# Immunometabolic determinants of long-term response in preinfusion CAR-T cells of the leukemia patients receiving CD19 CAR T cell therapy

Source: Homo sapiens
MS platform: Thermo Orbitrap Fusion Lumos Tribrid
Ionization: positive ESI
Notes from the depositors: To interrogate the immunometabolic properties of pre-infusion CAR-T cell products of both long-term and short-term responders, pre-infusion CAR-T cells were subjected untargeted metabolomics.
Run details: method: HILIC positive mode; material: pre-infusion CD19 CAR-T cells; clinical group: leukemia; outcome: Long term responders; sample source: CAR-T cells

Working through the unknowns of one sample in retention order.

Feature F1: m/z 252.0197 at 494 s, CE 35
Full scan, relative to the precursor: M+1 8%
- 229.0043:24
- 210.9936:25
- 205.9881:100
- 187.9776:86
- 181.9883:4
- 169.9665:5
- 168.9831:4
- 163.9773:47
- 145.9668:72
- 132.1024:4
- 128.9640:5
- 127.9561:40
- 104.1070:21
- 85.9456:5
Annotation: Likely inorganic or metal-containing ion.

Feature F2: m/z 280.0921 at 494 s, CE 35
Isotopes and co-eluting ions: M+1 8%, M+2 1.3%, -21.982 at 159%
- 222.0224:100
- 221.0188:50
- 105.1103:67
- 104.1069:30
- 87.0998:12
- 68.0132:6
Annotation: Composition C8H20NNaO6P+; not identified further. Some main peaks are unassigned, so the spectrum may be mixed.

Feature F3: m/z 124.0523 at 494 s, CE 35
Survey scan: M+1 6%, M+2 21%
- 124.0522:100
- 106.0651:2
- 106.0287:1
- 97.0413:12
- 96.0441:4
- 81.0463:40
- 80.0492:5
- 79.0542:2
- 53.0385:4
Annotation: Precursor loses HCN to 97.0413, HNCO to 81.0463. By mass alone: 79.0542 C6H7+, 53.0385 C4H5+. No confident formula. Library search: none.

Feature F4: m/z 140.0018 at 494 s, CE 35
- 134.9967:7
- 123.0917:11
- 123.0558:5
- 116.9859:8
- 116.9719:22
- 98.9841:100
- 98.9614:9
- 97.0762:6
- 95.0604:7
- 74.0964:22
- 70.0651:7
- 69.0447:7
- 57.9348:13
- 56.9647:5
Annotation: Likely inorganic or metal-containing ion.

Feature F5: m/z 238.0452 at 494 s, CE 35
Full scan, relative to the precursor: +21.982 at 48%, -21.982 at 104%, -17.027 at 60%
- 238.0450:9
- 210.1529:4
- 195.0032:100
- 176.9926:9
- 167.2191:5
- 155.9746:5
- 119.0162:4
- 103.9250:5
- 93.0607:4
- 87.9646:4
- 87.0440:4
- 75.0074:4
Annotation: Likely glycerol-3-phosphoethanolamine, NCCOP(=O)(O)OCC(O)CO (C5H14NO6P, [M+Na]+).
Ranked candidates for C5H14NO6P [M+Na]+: glycerol-3-phosphoethanolamine, NCCOP(=O)(O)OCC(O)CO 76%; other 24%
Fragment ions: 87.0440 = C4H7O2+; 176.9926 = C3H7NaO5P+ (loss of C2H7NO); 195.0032 = C3H9NaO6P+ (loss of C2H5N); 238.0450 = C5H14NNaO6P+ precursor

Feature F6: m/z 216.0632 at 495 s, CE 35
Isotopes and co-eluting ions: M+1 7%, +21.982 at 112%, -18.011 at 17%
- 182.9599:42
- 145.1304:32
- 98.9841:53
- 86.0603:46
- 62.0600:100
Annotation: Likely glycerol-3-phosphoethanolamine, NCCOP(=O)(O)OCC(O)CO (C5H14NO6P, [M+H]+).
Ranked candidates for C5H14NO6P [M+H]+: glycerol-3-phosphoethanolamine, NCCOP(=O)(O)OCC(O)CO 80%; other 20%
Fragment ions: 62.0600 = C2H8NO+; 86.0603 = C4H8NO+; 98.9841 = H4O4P+

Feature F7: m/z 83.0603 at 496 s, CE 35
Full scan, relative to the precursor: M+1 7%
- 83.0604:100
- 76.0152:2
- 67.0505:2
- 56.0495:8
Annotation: C4H7N2+; most likely C4H6N2 as [M+H]+. No structure assigned.
Ranked candidates for C4H6N2 [M+H]+: Fomepizole, Cc1cn[nH]c1 41%; 1-Methylimidazole, Cn1ccnc1 10%; 4-methylimidazole, Cc1cnc[nH]1 3%; other 46%
Fragment ions: 56.0495 = C3H6N+ (loss of HCN); 83.0604 = C4H7N2+ precursor

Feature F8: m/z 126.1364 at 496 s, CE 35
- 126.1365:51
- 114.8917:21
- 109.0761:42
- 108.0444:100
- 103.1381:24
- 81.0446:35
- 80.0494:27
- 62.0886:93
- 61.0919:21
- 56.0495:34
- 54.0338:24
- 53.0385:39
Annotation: No confident formula. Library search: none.
